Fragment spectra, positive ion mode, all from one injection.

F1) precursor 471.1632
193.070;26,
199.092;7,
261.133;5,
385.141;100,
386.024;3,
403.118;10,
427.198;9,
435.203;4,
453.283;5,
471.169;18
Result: Ion formula probably C25H27O9+. This ion alone may not settle the call. Elutes at 9.6 min.

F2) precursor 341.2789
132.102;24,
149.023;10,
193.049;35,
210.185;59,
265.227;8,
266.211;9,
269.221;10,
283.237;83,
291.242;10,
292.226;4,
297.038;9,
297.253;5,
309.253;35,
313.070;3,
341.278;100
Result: Precursor loses CH4O to 309.253. By mass alone: 132.102 C6H14NO2+. Formula: undetermined. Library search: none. Elutes at 9.3 min.

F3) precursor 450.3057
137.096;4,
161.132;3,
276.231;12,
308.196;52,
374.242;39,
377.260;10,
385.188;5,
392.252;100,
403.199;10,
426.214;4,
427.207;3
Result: Formula: undetermined. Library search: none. Elutes at 9.8 min.

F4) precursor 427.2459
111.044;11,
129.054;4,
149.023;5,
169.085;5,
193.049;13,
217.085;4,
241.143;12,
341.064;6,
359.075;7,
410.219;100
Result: Precursor loses NH3 to 410.219. By mass alone: 111.044 C6H7O2+. Formula: undetermined. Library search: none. Elutes at 8.9 min.

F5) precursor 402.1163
101.059;4,
111.044;15 = C6H7O2+,
129.054;11 = C6H9O3+,
183.101;10 = C10H15O3+,
184.104;3,
191.106;6 = C12H15O2+,
192.109;4,
201.111;37,
202.115;8,
255.158;4,
341.064;5 = C18H13O7+ (loss of C2H7NO),
385.091;100 = C20H17O8+ (loss of NH3)
Result: C20H20NO8+; most likely C20H16O8 as [M+NH4]+. No structure assigned. Elutes at 8.0 min.
Chance of each structure for C20H16O8 [M+NH4]+: O=C1OCCOC(=O)c2ccc(cc2)C(=O)OCCOC(=O)c2ccc1cc2 44%; O=C1OCCOC(=O)c2cccc(c2)C(=O)OCCOC(=O)c2cccc1c2 16%; none of these 40%

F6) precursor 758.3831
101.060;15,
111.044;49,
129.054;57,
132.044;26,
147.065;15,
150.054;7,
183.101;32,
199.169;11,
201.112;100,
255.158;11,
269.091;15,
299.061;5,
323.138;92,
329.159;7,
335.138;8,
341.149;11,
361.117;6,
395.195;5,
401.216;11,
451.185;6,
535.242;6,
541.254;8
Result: By mass alone: 147.065 C6H11O4+, 129.054 C6H9O3+, 111.044 C6H7O2+, 101.060 C5H9O2+. Formula candidates: C39H56N3O12+ 0.36. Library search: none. Elutes at 9.9 min.

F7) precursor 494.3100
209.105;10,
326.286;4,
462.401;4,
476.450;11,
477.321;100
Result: The ion is C27H44NO7+. This scan alone may not settle the call. Some main peaks are unassigned, so the spectrum may be mixed. Elutes at 9.0 min.

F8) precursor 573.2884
101.059;8 = C5H9O2+,
111.044;33 = C6H7O2+,
119.085;4,
129.054;17 = C6H9O3+,
169.085;16 = C9H13O3+,
183.101;12 = C10H15O3+,
187.096;100 = C9H15O4+,
201.111;18 = C10H17O4+,
227.127;8 = C12H19O4+,
241.143;31 = C13H21O4+,
373.184;13 = C18H29O8+,
387.200;9 = C19H31O8+,
573.292;3 = precursor
Result: C28H45O12+; most likely C28H44O12 as [M+H]+. No structure assigned. Elutes at 8.6 min.

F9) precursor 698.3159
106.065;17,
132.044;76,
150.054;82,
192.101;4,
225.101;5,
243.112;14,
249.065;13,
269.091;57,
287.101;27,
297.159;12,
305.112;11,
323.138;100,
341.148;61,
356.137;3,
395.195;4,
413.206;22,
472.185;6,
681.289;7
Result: By mass alone: 106.065 C7H8N+. Formula: undetermined. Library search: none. Elutes at 9.7 min.

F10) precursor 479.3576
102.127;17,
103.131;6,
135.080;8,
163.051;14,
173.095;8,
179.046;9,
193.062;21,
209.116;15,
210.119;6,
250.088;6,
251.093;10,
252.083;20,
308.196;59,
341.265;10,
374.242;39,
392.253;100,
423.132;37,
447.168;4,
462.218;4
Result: By mass alone: 135.080 C9H11O+, 102.127 C6H16N+. Formula: undetermined. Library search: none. Elutes at 9.8 min.

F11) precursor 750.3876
101.060;100 = C5H9O2+,
111.044;10 = C6H7O2+,
115.075;50 = C6H11O2+,
129.054;6 = C6H9O3+,
169.086;13 = C9H13O3+,
183.101;9 = C10H15O3+,
187.096;21 = C9H15O4+,
227.127;7 = C12H19O4+,
241.143;21 = C13H21O4+,
287.148;84 = C14H23O6+,
301.164;61 = C15H25O6+,
373.185;7 = C18H29O8+,
427.232;3,
473.237;10 = C23H37O10+,
487.252;16 = C24H39O10+
Result: C35H60NO16+; most likely C35H56O16 as [M+NH4]+. No structure assigned. Elutes at 8.8 min.

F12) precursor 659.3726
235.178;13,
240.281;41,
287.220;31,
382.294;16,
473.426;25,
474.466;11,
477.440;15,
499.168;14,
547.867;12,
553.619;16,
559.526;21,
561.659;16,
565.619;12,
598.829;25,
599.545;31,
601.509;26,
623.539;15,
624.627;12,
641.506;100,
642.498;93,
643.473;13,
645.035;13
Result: Ion formula probably C32H55N2O12+. This ion alone may not settle the call. Some main peaks are unassigned, so the spectrum may be mixed. Elutes at 8.7 min.

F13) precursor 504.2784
101.060;71 = C5H9O2+,
111.044;18 = C6H7O2+,
115.075;8 = C6H11O2+,
129.054;8 = C6H9O3+,
169.085;15 = C9H13O3+,
183.101;9 = C10H15O3+,
187.096;29 = C9H15O4+,
227.127;11 = C12H19O4+,
241.143;100 = C13H21O4+,
287.148;63 = C14H23O6+,
301.164;7 = C15H25O6+,
373.184;3,
427.231;5 = C22H35O8+ (loss of C2H7NO2)
Result: C24H42NO10+; most likely C24H38O10 as [M+NH4]+. No structure assigned. Elutes at 9.0 min.

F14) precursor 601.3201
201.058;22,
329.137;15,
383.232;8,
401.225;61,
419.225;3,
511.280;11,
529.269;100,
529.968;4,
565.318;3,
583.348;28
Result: The ion is C30H49O12+. This scan alone may not settle the call. Some main peaks are unassigned, so the spectrum may be mixed. Elutes at 8.7 min.

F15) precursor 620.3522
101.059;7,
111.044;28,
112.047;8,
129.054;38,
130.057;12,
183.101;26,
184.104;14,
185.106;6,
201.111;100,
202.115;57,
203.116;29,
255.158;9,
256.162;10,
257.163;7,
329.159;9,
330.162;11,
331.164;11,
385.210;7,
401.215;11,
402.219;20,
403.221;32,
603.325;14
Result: Tentatively (AA-BD)3 cyclic, O=C1CCCCC(=O)OCCCCOC(=O)CCCCC(=O)OCCCCOC(=O)CCCCC(=O)OCCCCO1 (C30H48O12, [M+NH4]+). The selected precursor is its M+2 isotope peak. Elutes at 9.3 min.

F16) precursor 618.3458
101.060;8 = C5H9O2+,
111.044;30 = C6H7O2+,
129.054;36 = C6H9O3+,
147.065;6 = C6H11O4+,
183.101;33 = C10H15O3+,
201.111;100 = C10H17O4+,
255.158;18 = C14H23O4+,
311.148;6 = C16H23O6+,
329.159;15 = C16H25O7+,
383.205;6 = C20H31O7+,
401.216;24 = C20H33O8+
Result: [M+NH4]+ of C30H48O12, probably (AA-BD)3 cyclic, O=C1CCCCC(=O)OCCCCOC(=O)CCCCC(=O)OCCCCOC(=O)CCCCC(=O)OCCCCO1. Class: Carboxylic acids and derivatives. Elutes at 9.3 min.
Chance of each structure for C30H48O12 [M+NH4]+: (AA-BD)3 cyclic, O=C1CCCCC(=O)OCCCCOC(=O)CCCCC(=O)OCCCCOC(=O)CCCCC(=O)OCCCCO1 82%; none of these 18%

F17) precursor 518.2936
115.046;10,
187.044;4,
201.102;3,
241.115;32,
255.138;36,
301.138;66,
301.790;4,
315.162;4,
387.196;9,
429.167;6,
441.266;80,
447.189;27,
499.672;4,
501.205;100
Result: Ion formula probably C25H44NO10+. This scan alone may not settle the call. Elutes at 9.9 min.

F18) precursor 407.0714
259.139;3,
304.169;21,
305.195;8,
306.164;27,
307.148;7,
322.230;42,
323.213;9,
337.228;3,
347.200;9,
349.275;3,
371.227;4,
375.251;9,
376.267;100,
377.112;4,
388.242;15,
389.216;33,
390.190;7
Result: Ion formula probably C20H16NaO8+. This ion alone may not settle the call. Some main peaks are unassigned, so the spectrum may be mixed. Elutes at 8.2 min.

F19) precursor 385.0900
119.049;1,
149.023;4 = C8H5O3+,
175.038;2 = C10H7O3+,
193.049;6 = C10H9O4+,
219.065;1,
341.065;21 = C18H13O7+ (loss of C2H4O),
359.075;10 = C18H15O8+ (loss of C2H2),
385.091;100 = precursor
Result: Ion formula probably C20H17O8+. Elutes at 7.9 min.

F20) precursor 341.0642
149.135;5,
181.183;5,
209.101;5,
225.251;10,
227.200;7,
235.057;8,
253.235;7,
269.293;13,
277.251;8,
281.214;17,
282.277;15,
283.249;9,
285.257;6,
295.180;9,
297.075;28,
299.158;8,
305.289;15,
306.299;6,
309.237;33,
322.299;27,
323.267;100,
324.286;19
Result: The ion is C18H13O7+. This scan alone may not settle the call. Some main peaks are unassigned, so the spectrum may be mixed. Elutes at 8.4 min.

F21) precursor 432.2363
98.984;6,
101.059;7 = C5H9O2+,
105.069;11 = C8H9+,
111.044;21 = C6H7O2+,
121.064;5 = C8H9O+,
129.054;37 = C6H9O3+,
133.085;10,
147.065;13 = C6H11O4+,
183.101;7 = C10H15O3+,
197.117;6 = C11H17O3+,
201.111;100 = C10H17O4+,
215.127;18 = C11H19O4+,
216.123;8 = C10H18NO4+,
217.125;8,
218.127;4,
269.172;6,
329.158;21,
343.173;4,
374.243;4,
397.218;4,
415.230;29,
432.239;12 = precursor
Result: Ion formula probably C24H34NO6+. This scan alone may not settle the call. Elutes at 8.2 min.

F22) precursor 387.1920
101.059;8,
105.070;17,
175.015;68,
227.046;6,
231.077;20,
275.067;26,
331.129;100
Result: Precursor loses C4H8 to 331.129. Formula candidates: C19H32O6P+ 0.50; C24H28NaO3+ 0.09. The first would be C19H31O6P as [M+H]+. If C19H32O6P+: main product ions: 331.129 C15H24O6P+, 275.067 C11H16O6P+, 231.077 C10H16O4P+, 227.046 C10H12O4P+, 175.015 C6H8O4P+, 105.070 C8H9+, 101.059 C5H9O2+. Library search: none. Elutes at 9.3 min.

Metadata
Source: Homo sapiens
MS platform: LTQ Orbitrap Velos
Run details: time: 0 h; method: lipidomics LC-MS/MS, HSST3 column, positive mode; material: primary lung fibroblasts; treatment: icMERS-CoV infection
Title: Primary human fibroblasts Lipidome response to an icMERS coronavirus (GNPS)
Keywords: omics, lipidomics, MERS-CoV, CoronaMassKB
